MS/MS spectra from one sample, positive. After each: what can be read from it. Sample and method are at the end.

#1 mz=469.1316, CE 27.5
strong (>30%): 469.1316 [C19H26NaO12+ precursor]
medium (5-30%): 153.0181 [C7H5O4+] 317.0846 [C11H18NaO9+ (loss of C8H8O3)] 123.0442 [C7H7O2+]
weak (<5%): 197.0476 137.0596 [C8H9O2+] 87.0446 [C4H7O2+] 154.0216 273.0753 155.0222 175.0368 [C8H8NaO3+] 69.0342 [C4H5O+] 85.0291 [C4H5O2+] 139.0388 [C7H7O3+] 147.0440 [C9H7O2+] 143.0341 [C6H7O4+] 307.1286 67.0550 [C5H7+] 97.0288 [C5H5O2+] 355.0610 91.0548 [C7H7+] 95.0863 [C7H11+]
Result: Ion C19H26NaO12+, likely [M+Na]+ of C19H26O12; structure open.
Chance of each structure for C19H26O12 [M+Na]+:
  Gaultherin, COC(=O)c1ccccc1OC1OC(COC2OCC(O)C(O)C2O)C(O)C(O)C1O, p=15%
  COC(=O)c1ccc(OC2OC(CO)C(O)C(O)C2OC2OCC(O)(CO)C2O)cc1, p=13%
  Cinnacasolide A, COC(=O)c1cccc(OC2OC(COC3OCC(O)(CO)C3O)C(O)C(O)C2O)c1, p=9%
  something else, p=63%

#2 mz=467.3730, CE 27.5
strong (>30%): 467.3733 [C28H51O5+ precursor] 67.0550 [C5H7+] 109.1015 [C8H13+]
medium (5-30%): 57.0707 [C4H9+] 173.1173 [C9H17O3+] 81.0705 [C6H9+] 95.0860 [C7H11+] 71.0863 [C5H11+] 83.0862 [C6H11+] 85.1018 [C6H13+] 55.0551 [C4H7+] 69.0707 [C5H9+] 239.2366 [C16H31O+] 119.0856 [C9H11+]
weak (<5%): 97.1015 [C7H13+] 91.0547 [C7H7+] 59.0499 [C3H7O+] 93.0704 [C7H9+] 123.1171 [C9H15+] 107.0861 [C8H11+] 155.1068 [C9H15O2+] 105.0705 [C8H9+]
Result: Tentative composition C28H51O5+.

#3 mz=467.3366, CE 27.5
strong (>30%): 153.0181 [C7H5O4+] 81.0705 [C6H9+] 95.0860 [C7H11+]
medium (5-30%): 67.0550 [C5H7+] 413.3049 [C27H41O3+ (loss of 3 H2O)] 69.0706 [C5H9+] 109.1014 [C8H13+] 107.0858 [C8H11+] 93.0704 [C7H9+] 105.0703 [C8H9+] 55.0550 [C4H7+] 431.3168 [C27H43O4+ (loss of 2 H2O)] 119.0855 [C9H11+] 91.0547 [C7H7+] 161.1326 [C12H17+] 79.0550 [C6H7+] 139.0388 [C7H7O3+] 135.1171 [C10H15+] 121.1018 [C9H13+] 133.1013 [C10H13+] 83.0861 [C6H11+] 123.1170 [C9H15+]
Result: Ion C27H47O6+, likely [M+H]+ of C27H46O6; structure open.

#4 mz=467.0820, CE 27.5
strong (>30%): 153.0182 [C7H5O4+]
medium (5-30%): 143.0339 [C6H7O4+]
weak (<5%): 79.0185 [C5H3O+] 125.0234 [C6H5O3+]
Result: Tentatively O=C(OCC1OC(OC(=O)c2cc(O)c(O)c(O)c2)C(O)C(O)C1O)c1cc(O)c(O)c(O)c1 or a related isomer (C20H20O14, [M+H-H2O]+).
Chance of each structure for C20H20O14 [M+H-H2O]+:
  Hamamelitannin, O=C(OCC1OC(O)C(O)(COC(=O)c2cc(O)c(O)c(O)c2)C1O)c1cc(O)c(O)c(O)c1, p=10%
  O=C(OCC1OC(O)C(OC(=O)c2cc(O)c(O)c(O)c2)C(O)C1O)c1cc(O)c(O)c(O)c1, p=9%
  O=C(OCC1OC(OC(=O)c2cc(O)c(O)c(O)c2)C(O)C(O)C1O)c1cc(O)c(O)c(O)c1, p=8%
  O=CC(O)C(O)C(OC(=O)c1cc(O)c(O)c(O)c1)C(O)COC(=O)c1cc(O)c(O)c(O)c1, p=6%
  O=C(OCC1OC(O)C(O)C(OC(=O)c2cc(O)c(O)c(O)c2)C1O)c1cc(O)c(O)c(O)c1, p=4%
  something else, p=63%

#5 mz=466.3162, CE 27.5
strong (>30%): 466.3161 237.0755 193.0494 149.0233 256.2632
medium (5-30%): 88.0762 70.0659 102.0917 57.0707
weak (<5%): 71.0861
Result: Candidate ion formulas, none certain: C26H44NO6+, score 0.84. Under C26H44NO6+: fragment formulas: 256.2632 C16H34NO+, 237.0755 C12H13O5+, 193.0494 C10H9O4+, 149.0233 C8H5O3+, 102.0917 C5H12NO+, 88.0762 C4H10NO+, 70.0659 C4H8N+, 57.0707 C4H9+.

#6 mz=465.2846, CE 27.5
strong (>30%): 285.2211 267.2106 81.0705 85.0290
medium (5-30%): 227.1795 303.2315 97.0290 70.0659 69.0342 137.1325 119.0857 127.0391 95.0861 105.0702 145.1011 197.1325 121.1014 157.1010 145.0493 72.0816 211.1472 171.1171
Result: Neutral losses: C6H10O5 to 303.2315, C6H12O6 to 285.2211. Small ions: 171.1171 C13H15+, 157.1010 C12H13+, 145.1011 C11H13+, 137.1325 C10H17+, 127.0391 C6H7O3+, 121.1014 C9H13+, 119.0857 C9H11+, 105.0702 C8H9+, 97.0290 C5H5O2+, 95.0861 C7H11+, 85.0290 C4H5O2+, 81.0705 C6H9+.

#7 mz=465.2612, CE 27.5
strong (>30%): 311.2579 [C19H35O3+ (loss of C3H7O5P)] 98.9846 [H4O4P+] 155.0103 [C3H8O5P+]
medium (5-30%): 69.0707 [C5H9+] 83.0862 [C6H11+] 447.2501 [C22H40O7P+ (loss of H2O)] 55.0551 [C4H7+] 97.1017 [C7H13+] 237.2212 [C16H29O+] 55.0188 [C3H3O+] 57.0707 [C4H9+] 81.0705 [C6H9+] 57.0344 [C3H5O+] 67.0550 [C5H7+] 121.1013 [C9H13+] 73.0292 [C3H5O2+] 95.0861 [C7H11+]
weak (<5%): 71.0863 [C5H11+] 93.0704 [C7H9+] 79.0549 [C6H7+] 107.0858 135.1169
Result: Likely the lipid LPG 16:1 (C22H43O9P, [M+H-H2O]+).

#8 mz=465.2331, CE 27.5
strong (>30%): 153.1274 [C10H17O+] 319.0447 303.0497 85.0290 [C4H5O2+] 71.0499 [C4H7O+]
medium (5-30%): 153.0182 [C7H5O4+] 135.1169 [C10H15+] 81.0705 [C6H9+] 97.0289 [C5H5O2+] 93.0704 [C7H9+] 123.0443 [C7H7O2+] 69.0343 [C4H5O+] 57.0344 [C3H5O+] 107.0861 [C8H11+] 91.0548 [C7H7+] 127.0390 [C6H7O3+] 277.0345 145.0492 [C6H9O4+] 73.0291 [C3H5O2+] 320.0477 129.0545 [C6H9O3+] 79.0548 [C6H7+]
Result: Tentative composition C21H37O11+.

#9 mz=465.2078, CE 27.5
strong (>30%): 465.2087 [C19H33N2O11+ precursor] 303.1551 [C13H23N2O6+ (loss of C6H10O5)] 98.0605 [C5H8NO+]
medium (5-30%): 85.0290 [C4H5O2+] 71.0499 [C4H7O+] 99.0445 [C5H7O2+] 116.0708 [C5H10NO2+] 235.1073 [C12H15N2O3+] 69.0343 [C4H5O+] 218.0813 [C12H12NO3+] 250.1075 [C13H16NO4+] 176.0705 [C10H10NO2+] 97.0288 [C5H5O2+] 200.9822 127.0390 [C6H7O3+] 188.0916 [C8H14NO4+] 277.0341 81.0341 [C5H5O+] 303.0515 238.1073 [C12H16NO4+] 138.0549 [C7H8NO2+] 145.0494 [C6H9O4+]
Result: Tentatively COC1=C(NC(CCC(N)=O)COC2OC(CO)C(O)C(O)C2O)CC(O)(CO)CC1=O or a related isomer (C19H32N2O11, [M+H]+).
Chance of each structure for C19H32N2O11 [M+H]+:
  COC1=C(NC(CCC(N)=O)COC2OC(CO)C(O)C(O)C2O)CC(O)(CO)CC1=O, p=26%
  COC1=C(NC(CCC(N)=O)COC2C(CO)OC(O)C(O)C2O)CC(O)(CO)CC1=O, p=13%
  something else, p=61%

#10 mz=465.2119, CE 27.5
strong (>30%): 361.1642 [C20H25O6+ (loss of C4H8O3)] 167.0705 [C9H11O3+] 189.0911 [C12H13O2+] 303.1336 181.0859 [C10H13O3+] 161.0596 [C10H9O2+] 343.1536 [C20H23O5+ (loss of C4H10O4)]
medium (5-30%): 360.1560 [C20H24O6+•] 107.0495 [C7H7O+] 317.1375 [C18H21O5+ (loss of C6H12O4)] 435.2005 [C23H31O8+ (loss of CH2O)] 303.0499 175.0756 [C11H11O2+] 285.1153 123.0443 [C7H7O2+] 129.0701 [C10H9+] 151.0754 [C9H11O2+] 157.0646 [C11H9O+] 147.0440 [C9H7O2+] 315.1239 [C18H19O5+ (loss of C6H14O4)] 91.0547 [C7H7+] 121.0651 [C8H9O+]
Result: Ion C24H33O9+, likely [M+H]+ of C24H32O9; structure open.

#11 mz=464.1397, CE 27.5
strong (>30%): 153.0181 [C7H5O4+]
medium (5-30%): 277.0340 315.0706 [C13H15O9+ (loss of C5H11NO4)] 171.0287 [C7H7O5+] 297.0601 [C13H13O8+ (loss of C5H13NO5)] 127.0391 [C6H7O3+] 81.0341 [C5H5O+] 259.0236 97.0288 [C5H5O2+] 303.0135 109.0286 [C6H5O2+]
weak (<5%): 143.0338 [C6H7O4+] 69.0342 [C4H5O+] 85.0290 231.0289
Result: Ion C18H26NO13+, likely [M+NH4]+ of C18H22O13; structure open.

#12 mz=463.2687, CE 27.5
strong (>30%): 147.0804 [C10H11O+] 187.1117 [C13H15O+] 463.2686 [C26H39O7+ precursor]
medium (5-30%): 85.0290 [C4H5O2+] 119.0858 [C9H11+] 149.0961 [C10H13O+] 283.2052 [C20H27O+ (loss of C6H12O6)] 97.0289 [C5H5O2+] 123.1172 [C9H15+] 161.0963 [C11H13O+] 69.0342 [C4H5O+] 91.0547 [C7H7+] 173.0963 [C12H13O+] 81.0706 [C6H9+] 109.1015 [C8H13+] 81.0341 [C5H5O+] 127.0391 [C6H7O3+] 159.0805 [C11H11O+] 95.0860 [C7H11+] 301.2157 [C20H29O2+ (loss of C6H10O5)] 132.0570
weak (<5%): 93.0703 [C7H9+]
Result: Ion C26H39O7+, likely [M+H]+ of C26H38O7; structure open.

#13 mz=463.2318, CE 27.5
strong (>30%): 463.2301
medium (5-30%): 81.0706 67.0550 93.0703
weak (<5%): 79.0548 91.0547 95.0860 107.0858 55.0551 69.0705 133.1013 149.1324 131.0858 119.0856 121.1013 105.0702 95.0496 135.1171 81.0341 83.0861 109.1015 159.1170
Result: Small ions: 159.1170 C12H15+, 149.1324 C11H17+, 135.1171 C10H15+, 133.1013 C10H13+, 131.0858 C10H11+, 121.1013 C9H13+, 119.0856 C9H11+, 109.1015 C8H13+, 107.0858 C8H11+, 105.0702 C8H9+, 95.0860 C7H11+, 95.0496 C6H7O+, 93.0703 C7H9+, 91.0547 C7H7+, 83.0861 C6H11+, 81.0341 C5H5O+, 79.0548 C6H7+, 69.0705 C5H9+. Commonly read as 91.0547 (benzyl or tropylium), though other structures fit.

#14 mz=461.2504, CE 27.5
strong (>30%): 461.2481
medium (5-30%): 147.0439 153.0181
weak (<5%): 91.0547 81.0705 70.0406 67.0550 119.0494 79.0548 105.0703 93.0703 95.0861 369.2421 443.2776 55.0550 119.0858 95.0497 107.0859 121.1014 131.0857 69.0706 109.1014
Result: Small ions: 131.0857 C10H11+, 121.1014 C9H13+, 119.0858 C9H11+, 109.1014 C8H13+, 107.0859 C8H11+, 105.0703 C8H9+, 95.0861 C7H11+, 95.0497 C6H7O+, 93.0703 C7H9+, 91.0547 C7H7+, 81.0705 C6H9+, 79.0548 C6H7+. Commonly read as 91.0547 (benzyl or tropylium), though other structures fit. Candidate ion formulas, none certain: C24H38NaO7+, score 0.18.

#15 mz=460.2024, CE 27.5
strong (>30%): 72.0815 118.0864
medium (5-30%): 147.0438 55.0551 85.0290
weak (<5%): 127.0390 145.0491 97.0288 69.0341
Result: Small ions: 118.0864 C5H12NO2+, 85.0290 C4H5O2+.

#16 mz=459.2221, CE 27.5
strong (>30%): 211.1691 [C13H23O2+] 109.1015 [C8H13+] 135.1168 [C10H15+] 193.1586 [C13H21O+]
medium (5-30%): 175.1481 [C13H19+] 95.0859 [C7H11+] 119.0857 [C9H11+] 107.0859 [C8H11+] 133.1012 [C10H13+] 137.0959 [C9H13O+] 81.0704 [C6H9+] 67.0550 [C5H7+] 123.0807 [C8H11O+] 121.1012 [C9H13+] 151.1481 [C11H19+] 69.0707 [C5H9+] 109.0651 [C7H9O+] 85.0291 [C4H5O2+] 93.0703 [C7H9+] 151.1119 [C10H15O+] 83.0498 [C5H7O+] 123.1168 [C9H15+]
Result: Tentatively CC1=CC(=O)CC(C)(C)C1CCC(C)OC1OC(COC(=O)CC(=O)O)C(O)C(O)C1O or a related isomer (C22H34O10, [M+H]+).
Chance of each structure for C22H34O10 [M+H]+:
  CC1=CC(=O)CC(C)(C)C1CCC(C)OC1OC(COC(=O)CC(=O)O)C(O)C(O)C1O, p=68%
  something else, p=32%

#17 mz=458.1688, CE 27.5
strong (>30%): 70.0407
medium (5-30%): 99.0809 [C6H11O+] 227.0832 [C12H16ClO2+]
weak (<5%): 127.0391 [C6H7O3+] 85.0290 [C4H5O2+] 109.0287 117.0912
Result: Tentatively CC(C)(C)C(OC1OC(CO)C(O)C(O)C1O)C(Oc1ccc(Cl)cc1)n1cncn1 or a related isomer (C20H28ClN3O7, [M+H]+).
Chance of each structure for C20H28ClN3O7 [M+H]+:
  CC(C)(C)C(OC1OC(CO)C(O)C(O)C1O)C(Oc1ccc(Cl)cc1)n1cncn1, p=39%
  something else, p=61%

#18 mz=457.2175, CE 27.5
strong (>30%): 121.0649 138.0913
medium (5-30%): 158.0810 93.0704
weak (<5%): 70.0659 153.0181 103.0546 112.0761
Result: Candidate ion formulas, none certain: C21H33N2O9+, score 0.68. Under C21H33N2O9+: fragment formulas: 158.0810 C7H12NO3+, 153.0181 C7H5O4+, 138.0913 C8H12NO+, 121.0649 C8H9O+, 103.0546 C8H7+, 93.0704 C7H9+, 70.0659 C4H8N+.

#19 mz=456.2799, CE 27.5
strong (>30%): 85.0290 [C4H5O2+] 73.0291 [C3H5O2+] 97.0288 [C5H5O2+] 145.0494 [C6H9O4+] 127.0390 [C6H7O3+] 133.0495 [C5H9O4+] 69.0342 [C4H5O+]
medium (5-30%): 115.0392 [C5H7O3+] 163.0601 [C6H11O5+] 61.0292 [C2H5O2+] 57.0343 [C3H5O+] 259.0808 109.0287 [C6H5O2+] 241.0699 [C11H13O6+] 55.0187 [C3H3O+] 70.0300 223.0601 [C11H11O5+] 81.0341 [C5H5O+] 91.0395 [C3H7O3+]
weak (<5%): 150.0762 87.0446 71.0133
Result: Tentatively CCCCCCCCOC1OC(COC2OC(C)C(O)C(O)C2O)C(O)C(O)C1O or a related isomer (C20H38O10, [M+NH4]+).

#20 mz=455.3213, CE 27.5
strong (>30%): 69.0707 [C5H9+] 89.0603 [C4H9O2+] 133.0860 [C6H13O3+] 111.1171 [C8H15+]
medium (5-30%): 275.2001 95.0860 [C7H11+] 81.0705 [C6H9+] 55.0551 [C4H7+] 177.1126 [C8H17O4+] 67.0550 [C5H7+] 93.0705 [C7H9+] 153.0181 [C7H5O4+] 105.0702 [C8H9+] 119.0856 [C9H11+] 107.0859 [C8H11+] 123.0444 [C7H7O2+] 109.1016 [C8H13+] 151.0963 [C6H15O4+] 121.1013 [C9H13+] 85.0291 [C4H5O2+] 147.0439 [C9H7O2+] 293.2076
Result: Ion C22H47O9+, likely [M+H]+ of C22H46O9; structure open.
Chance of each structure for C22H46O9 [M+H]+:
  CCCCCCC(O)COCCOCCOCCOCCOCCOCCOCCO, p=36%
  something else, p=64%

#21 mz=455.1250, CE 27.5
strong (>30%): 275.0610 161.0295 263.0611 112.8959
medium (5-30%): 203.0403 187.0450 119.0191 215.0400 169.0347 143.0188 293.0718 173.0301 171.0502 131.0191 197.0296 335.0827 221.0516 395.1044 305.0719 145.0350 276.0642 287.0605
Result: Neutral losses: C6H10O5 to 293.0718, C6H12O6 to 275.0610.

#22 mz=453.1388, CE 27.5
strong (>30%): 139.0389 [C7H7O3+] 123.0442 [C7H7O2+]
medium (5-30%): 291.0861 [C15H15O6+ (loss of C6H10O5)] 147.0440 [C9H7O2+] 165.0547 [C9H9O3+] 163.0390 [C9H7O3+] 85.0290 [C4H5O2+] 151.0389 [C8H7O3+] 273.0752 [C15H13O5+ (loss of C6H12O6)] 119.0494 [C8H7O+]
weak (<5%): 127.0392 [C6H7O3+] 69.0343 [C4H5O+] 97.0289 [C5H5O2+] 205.0496 [C11H9O4+] 161.0596 135.0444 207.0654
Result: Tentatively Catechin 7-O-glucopyranoside, OCC1OC(Oc2cc(O)c3c(c2)OC(c2ccc(O)c(O)c2)C(O)C3)C(O)C(O)C1O or a related isomer (C21H24O11, [M+H]+). Likely class: Flavonoids.
Chance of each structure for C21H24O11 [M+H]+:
  Catechin 7-O-glucopyranoside, OCC1OC(Oc2cc(O)c3c(c2)OC(c2ccc(O)c(O)c2)C(O)C3)C(O)C(O)C1O, p=9%
  Catechin-5-O-glucoside, OCC1OC(Oc2cc(O)cc3c2CC(O)C(c2ccc(O)c(O)c2)O3)C(O)C(O)C1O, p=5%
  something else, p=86%

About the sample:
Organism listed for the study: Vernicia fordii
MS platform: Q Exactive
Data set: Reference metabolome of Vernicia fordii, several tissues, redundant spectra removed
